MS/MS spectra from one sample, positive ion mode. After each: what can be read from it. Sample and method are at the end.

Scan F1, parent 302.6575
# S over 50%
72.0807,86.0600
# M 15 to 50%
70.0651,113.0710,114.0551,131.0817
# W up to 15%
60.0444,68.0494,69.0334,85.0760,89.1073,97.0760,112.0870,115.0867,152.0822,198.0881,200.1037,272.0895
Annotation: Low-mass fragments fit 89.1073 C4H13N2+, 86.0600 C4H8NO+, 72.0807 C4H10N+, 70.0651 C4H8N+, 69.0334 C4H5O+, 68.0494 C4H6N+, 60.0444 C2H6NO+. No formula scored well. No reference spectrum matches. Elutes at 60 s.

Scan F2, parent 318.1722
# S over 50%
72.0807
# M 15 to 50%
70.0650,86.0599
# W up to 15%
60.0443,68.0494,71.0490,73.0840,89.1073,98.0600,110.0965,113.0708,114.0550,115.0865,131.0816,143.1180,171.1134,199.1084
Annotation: Low-mass fragments fit 114.0550 C5H8NO2+, 98.0600 C5H8NO+, 89.1073 C4H13N2+, 86.0599 C4H8NO+, 72.0807 C4H10N+, 71.0490 C4H7O+, 70.0650 C4H8N+, 60.0443 C2H6NO+. No formula scored well. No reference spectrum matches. Elutes at 61 s.

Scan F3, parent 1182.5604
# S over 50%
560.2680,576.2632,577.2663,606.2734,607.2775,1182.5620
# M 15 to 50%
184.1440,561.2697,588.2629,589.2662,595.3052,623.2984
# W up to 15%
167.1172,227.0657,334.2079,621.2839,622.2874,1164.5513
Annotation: Precursor loses H2O to 1164.5513. No formula scored well. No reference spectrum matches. Elutes at 65 s.

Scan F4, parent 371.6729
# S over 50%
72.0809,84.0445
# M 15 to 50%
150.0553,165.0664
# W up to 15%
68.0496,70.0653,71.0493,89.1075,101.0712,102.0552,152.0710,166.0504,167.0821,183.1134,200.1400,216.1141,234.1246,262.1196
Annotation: Low-mass fragments fit 167.0821 C8H11N2O2+, 102.0552 C4H8NO2+, 101.0712 C4H9N2O+, 89.1075 C4H13N2+, 84.0445 C4H6NO+, 72.0809 C4H10N+, 71.0493 C4H7O+, 70.0653 C4H8N+. No formula scored well. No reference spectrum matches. Elutes at 68 s.

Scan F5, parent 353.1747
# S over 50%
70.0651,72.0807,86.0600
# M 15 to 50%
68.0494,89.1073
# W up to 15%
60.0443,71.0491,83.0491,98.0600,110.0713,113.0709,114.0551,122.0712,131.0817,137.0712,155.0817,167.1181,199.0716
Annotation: Low-mass fragments fit 167.1181 C9H15N2O+, 155.0817 C7H11N2O2+, 137.0712 C7H9N2O+, 131.0817 C5H11N2O2+, 114.0551 C5H8NO2+, 113.0709 C5H9N2O+, 98.0600 C5H8NO+, 89.1073 C4H13N2+, 86.0600 C4H8NO+, 83.0491 C5H7O+, 72.0807 C4H10N+, 71.0491 C4H7O+, 70.0651 C4H8N+, 68.0494 C4H6N+, 60.0443 C2H6NO+. Ranked ion formulas (unconfirmed): C17H26ClN4O2+ (score 0.39, explains 97%); C14H29N2O6S+ (score 0.20, explains 92%). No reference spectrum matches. Elutes at 70 s.

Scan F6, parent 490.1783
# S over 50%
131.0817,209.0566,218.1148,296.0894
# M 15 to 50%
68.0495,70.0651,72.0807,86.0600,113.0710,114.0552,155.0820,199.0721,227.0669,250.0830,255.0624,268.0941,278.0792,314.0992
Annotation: Low-mass fragments fit 155.0820 C7H11N2O2+, 131.0817 C5H11N2O2+, 114.0552 C5H8NO2+, 113.0710 C5H9N2O+, 86.0600 C4H8NO+, 72.0807 C4H10N+, 70.0651 C4H8N+, 68.0495 C4H6N+. No formula scored well. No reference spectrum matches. Elutes at 70 s.

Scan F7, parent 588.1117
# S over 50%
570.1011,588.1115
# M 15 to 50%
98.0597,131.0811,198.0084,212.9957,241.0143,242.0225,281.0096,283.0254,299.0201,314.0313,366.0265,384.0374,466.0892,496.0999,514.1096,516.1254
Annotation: Precursor loses H2O to 570.1011, C2H2O3 to 514.1096. Low-mass fragments fit 131.0811 C5H11N2O2+, 98.0597 C5H8NO+. No formula scored well. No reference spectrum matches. Elutes at 71 s.

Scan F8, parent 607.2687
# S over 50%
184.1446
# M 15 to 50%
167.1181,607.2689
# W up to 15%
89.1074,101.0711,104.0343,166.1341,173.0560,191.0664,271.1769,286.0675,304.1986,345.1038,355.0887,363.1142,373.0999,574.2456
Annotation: Low-mass fragments fit 167.1181 C9H15N2O+, 89.1074 C4H13N2+. Ranked ion formulas (unconfirmed): C22H39N8O12+ (score 0.16, explains 97%). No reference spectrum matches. Elutes at 75 s.

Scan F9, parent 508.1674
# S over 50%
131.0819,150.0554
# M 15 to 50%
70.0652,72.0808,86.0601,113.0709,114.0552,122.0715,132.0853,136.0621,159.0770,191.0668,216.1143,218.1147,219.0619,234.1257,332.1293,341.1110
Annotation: Low-mass fragments fit 159.0770 C6H11N2O3+, 136.0621 C5H6N5+, 131.0819 C5H11N2O2+, 122.0715 C6H8N3+, 114.0552 C5H8NO2+, 113.0709 C5H9N2O+, 86.0601 C4H8NO+, 72.0808 C4H10N+, 70.0652 C4H8N+. No formula scored well. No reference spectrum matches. Elutes at 76 s.

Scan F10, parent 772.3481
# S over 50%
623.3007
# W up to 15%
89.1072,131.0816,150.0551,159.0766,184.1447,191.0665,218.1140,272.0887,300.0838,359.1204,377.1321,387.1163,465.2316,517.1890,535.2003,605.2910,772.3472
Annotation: Low-mass fragments fit 131.0816 C5H11N2O2+, 89.1072 C4H13N2+. No formula scored well. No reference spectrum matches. Elutes at 77 s.

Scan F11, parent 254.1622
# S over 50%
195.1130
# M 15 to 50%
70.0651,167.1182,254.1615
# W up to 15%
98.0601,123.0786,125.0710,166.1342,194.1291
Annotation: Tentatively Verpacamide A, NC(N)=NCCCC1NC(=O)C2CCCN2C1=O or a related isomer (C11H19N5O2, [M+H]+). Class: Carboxylic acids and derivatives. (p = 0.59). Elutes at 78 s.
Fragment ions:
m/z 70.0651 C4H8N+
m/z 98.0601 C5H8NO+
m/z 125.0710 C6H9N2O+
m/z 167.1182 C9H15N2O+ (C2H5N3O lost)
m/z 194.1291 C10H16N3O+ (CH4N2O lost)
m/z 195.1130 C10H15N2O2+ (CH5N3 lost)
m/z 254.1615 precursor
Possible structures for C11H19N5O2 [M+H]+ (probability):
Verpacamide A, NC(N)=NCCCC1NC(=O)C2CCCN2C1=O (59%)
something else (41%)

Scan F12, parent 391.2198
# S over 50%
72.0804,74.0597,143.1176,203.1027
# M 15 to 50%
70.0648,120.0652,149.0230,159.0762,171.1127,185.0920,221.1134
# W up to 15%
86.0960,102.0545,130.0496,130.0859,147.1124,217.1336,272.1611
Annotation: Ion C16H31N4O7+, likely [M+H]+ of C16H30N4O7; structure open. (p = 0.79). Elutes at 81 s.
Fragment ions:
m/z 70.0648 C4H8N+
m/z 72.0804 C4H10N+
m/z 74.0597 C3H8NO+
m/z 86.0960 C5H12N+
m/z 102.0545 C4H8NO2+
m/z 120.0652 C4H10NO3+
m/z 130.0496 C5H8NO3+
m/z 130.0859 C6H12NO2+
m/z 143.1176 C7H15N2O+
m/z 147.1124 C6H15N2O2+
m/z 149.0230 C8H5O3+
m/z 159.0762 C6H11N2O3+
m/z 171.1127 C8H15N2O2+
m/z 185.0920 C8H13N2O3+
m/z 203.1027 C8H15N2O4+
m/z 217.1336 C13H17N2O+
m/z 221.1134 C8H17N2O5+
m/z 272.1611 C12H22N3O4+

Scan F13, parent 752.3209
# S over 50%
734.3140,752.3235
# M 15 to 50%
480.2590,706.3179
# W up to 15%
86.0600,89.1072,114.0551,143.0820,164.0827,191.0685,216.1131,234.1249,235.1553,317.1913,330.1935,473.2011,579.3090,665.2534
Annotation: Low-mass fragments fit 143.0820 C6H11N2O2+, 114.0551 C5H8NO2+, 89.1072 C4H13N2+, 86.0600 C4H8NO+. Ranked ion formulas (unconfirmed): C39H48ClFN5O7+ (score 0.50, explains 100%). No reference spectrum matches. Elutes at 83 s.

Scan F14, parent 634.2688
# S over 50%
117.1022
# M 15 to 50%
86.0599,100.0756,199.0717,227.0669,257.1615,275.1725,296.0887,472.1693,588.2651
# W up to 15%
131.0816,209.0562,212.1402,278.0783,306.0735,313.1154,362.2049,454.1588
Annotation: Low-mass fragments fit 131.0816 C5H11N2O2+, 117.1022 C5H13N2O+, 100.0756 C5H10NO+, 86.0599 C4H8NO+. Ranked ion formulas (unconfirmed): C24H40N7O13+ (score 0.13, explains 94%). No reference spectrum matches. Elutes at 85 s.

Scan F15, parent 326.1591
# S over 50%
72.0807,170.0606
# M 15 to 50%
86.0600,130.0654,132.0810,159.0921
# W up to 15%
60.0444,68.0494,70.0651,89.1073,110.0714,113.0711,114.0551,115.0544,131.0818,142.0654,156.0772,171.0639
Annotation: Low-mass fragments fit 159.0921 C10H11N2+, 156.0772 C6H10N3O2+, 142.0654 C10H8N+, 132.0810 C9H10N+, 131.0818 C5H11N2O2+, 130.0654 C9H8N+, 114.0551 C5H8NO2+, 113.0711 C5H9N2O+, 110.0714 C5H8N3+, 89.1073 C4H13N2+, 86.0600 C4H8NO+, 72.0807 C4H10N+, 70.0651 C4H8N+, 68.0494 C4H6N+, 60.0444 C2H6NO+. No formula scored well. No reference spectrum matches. Elutes at 85 s.

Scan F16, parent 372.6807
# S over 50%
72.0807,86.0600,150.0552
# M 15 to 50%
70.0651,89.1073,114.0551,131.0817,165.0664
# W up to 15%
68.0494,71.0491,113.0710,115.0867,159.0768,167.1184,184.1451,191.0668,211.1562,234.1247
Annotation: Low-mass fragments fit 159.0768 C6H11N2O3+, 131.0817 C5H11N2O2+, 115.0867 C5H11N2O+, 114.0551 C5H8NO2+, 113.0710 C5H9N2O+, 89.1073 C4H13N2+, 86.0600 C4H8NO+, 72.0807 C4H10N+, 70.0651 C4H8N+, 68.0494 C4H6N+. No formula scored well. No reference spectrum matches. Elutes at 86 s.

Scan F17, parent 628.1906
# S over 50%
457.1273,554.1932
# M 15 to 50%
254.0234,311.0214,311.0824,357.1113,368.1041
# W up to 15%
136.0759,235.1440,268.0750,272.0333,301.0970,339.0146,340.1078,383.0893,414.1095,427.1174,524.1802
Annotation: Ion C23H35N5NaO12S+, likely [M+Na]+ of C23H35N5O12S; structure open. Another ion of the same compound would help confirm this. (p = 0.84). Elutes at 89 s.
Fragment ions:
m/z 136.0759 C8H10NO+
m/z 235.1440 C13H19N2O2+
m/z 457.1273 C19H25N2O9S+
m/z 554.1932 C23H32N5O9S+ (H3NaO3 lost)

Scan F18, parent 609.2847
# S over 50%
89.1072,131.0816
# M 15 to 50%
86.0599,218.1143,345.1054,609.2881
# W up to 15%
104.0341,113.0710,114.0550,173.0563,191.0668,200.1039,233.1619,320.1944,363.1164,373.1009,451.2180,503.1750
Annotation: Low-mass fragments fit 173.0563 C6H9N2O4+, 131.0816 C5H11N2O2+, 114.0550 C5H8NO2+, 113.0710 C5H9N2O+, 104.0341 C3H6NO3+, 89.1072 C4H13N2+, 86.0599 C4H8NO+. No formula scored well. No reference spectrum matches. Elutes at 90 s.

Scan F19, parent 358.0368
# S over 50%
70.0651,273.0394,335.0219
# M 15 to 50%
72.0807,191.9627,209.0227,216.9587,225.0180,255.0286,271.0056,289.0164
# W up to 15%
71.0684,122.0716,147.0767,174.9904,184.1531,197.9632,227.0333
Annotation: Low-mass fragments fit 147.0767 C5H11N2O3+, 122.0716 C6H8N3+, 72.0807 C4H10N+, 70.0651 C4H8N+. No formula scored well. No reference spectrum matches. Elutes at 91 s.

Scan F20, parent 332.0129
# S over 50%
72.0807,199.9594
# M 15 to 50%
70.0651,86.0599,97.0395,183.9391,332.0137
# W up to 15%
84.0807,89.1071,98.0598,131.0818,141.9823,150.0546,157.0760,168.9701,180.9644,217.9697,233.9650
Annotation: Low-mass fragments fit 131.0818 C5H11N2O2+, 98.0598 C5H8NO+, 97.0395 C4H5N2O+, 89.1071 C4H13N2+, 86.0599 C4H8NO+, 84.0807 C5H10N+, 72.0807 C4H10N+, 70.0651 C4H8N+. No formula scored well. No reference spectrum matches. Elutes at 91 s.

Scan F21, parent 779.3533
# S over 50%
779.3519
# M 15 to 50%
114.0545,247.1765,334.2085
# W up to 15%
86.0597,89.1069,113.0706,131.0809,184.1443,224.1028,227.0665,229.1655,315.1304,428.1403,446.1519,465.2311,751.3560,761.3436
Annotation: Precursor loses H2O to 761.3436, CO to 751.3560. Low-mass fragments fit 114.0545 C5H8NO2+, 113.0706 C5H9N2O+, 89.1069 C4H13N2+, 86.0597 C4H8NO+. No formula scored well. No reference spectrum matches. Elutes at 91 s.

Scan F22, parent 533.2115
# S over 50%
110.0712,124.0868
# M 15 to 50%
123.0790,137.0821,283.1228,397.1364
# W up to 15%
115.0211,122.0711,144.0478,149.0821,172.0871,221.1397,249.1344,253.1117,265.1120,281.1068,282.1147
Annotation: Low-mass fragments fit 137.0821 C6H9N4+, 124.0868 C6H10N3+, 122.0711 C6H8N3+, 110.0712 C5H8N3+. Ranked ion formulas (unconfirmed): C22H37N4O7S2+ (score 0.09, explains 100%). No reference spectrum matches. Elutes at 93 s.

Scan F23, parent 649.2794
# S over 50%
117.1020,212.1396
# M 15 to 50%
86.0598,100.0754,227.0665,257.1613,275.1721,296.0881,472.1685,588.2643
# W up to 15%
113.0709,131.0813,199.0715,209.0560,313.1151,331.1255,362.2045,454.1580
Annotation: Low-mass fragments fit 131.0813 C5H11N2O2+, 117.1020 C5H13N2O+, 113.0709 C5H9N2O+, 100.0754 C5H10NO+, 86.0598 C4H8NO+. No formula scored well. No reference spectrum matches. Elutes at 94 s.

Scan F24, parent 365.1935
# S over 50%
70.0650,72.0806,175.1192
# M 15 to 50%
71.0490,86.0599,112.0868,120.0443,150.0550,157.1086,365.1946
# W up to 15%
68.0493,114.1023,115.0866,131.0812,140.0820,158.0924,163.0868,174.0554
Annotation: Best ion formula, uncertain: C16H25N6O4+. Class: Carboxylic acids and derivatives. (p = 0.58). Elutes at 95 s.
Fragment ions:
m/z 68.0493 C4H6N+
m/z 70.0650 C4H8N+
m/z 71.0490 C4H7O+
m/z 72.0806 C4H10N+
m/z 86.0599 C4H8NO+
m/z 112.0868 C5H10N3+
m/z 114.1023 C5H12N3+
m/z 115.0866 C5H11N2O+
m/z 120.0443 C7H6NO+
m/z 131.0812 C5H11N2O2+
m/z 140.0820 C6H10N3O+
m/z 150.0550 C8H8NO2+
m/z 157.1086 C6H13N4O+
m/z 158.0924 C6H12N3O2+
m/z 163.0868 C9H11N2O+
m/z 174.0554 C10H8NO2+
m/z 175.1192 C6H15N4O2+
m/z 365.1946 precursor

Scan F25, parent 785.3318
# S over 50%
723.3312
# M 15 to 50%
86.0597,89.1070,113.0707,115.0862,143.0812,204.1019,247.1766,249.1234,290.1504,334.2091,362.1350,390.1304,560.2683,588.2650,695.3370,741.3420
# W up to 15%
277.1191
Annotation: Precursor loses CO2 to 741.3420. Low-mass fragments fit 143.0812 C6H11N2O2+, 115.0862 C5H11N2O+, 113.0707 C5H9N2O+, 89.1070 C4H13N2+, 86.0597 C4H8NO+. No formula scored well. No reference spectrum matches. Elutes at 96 s.

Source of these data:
Sample origin: Burkholderia
Mass spectrometer: Orbitrap ID-X
Sample metadata: genotype: empty vector control; extract: XAD resin; method: Orbitrap ID-X LC-MS/MS
Study: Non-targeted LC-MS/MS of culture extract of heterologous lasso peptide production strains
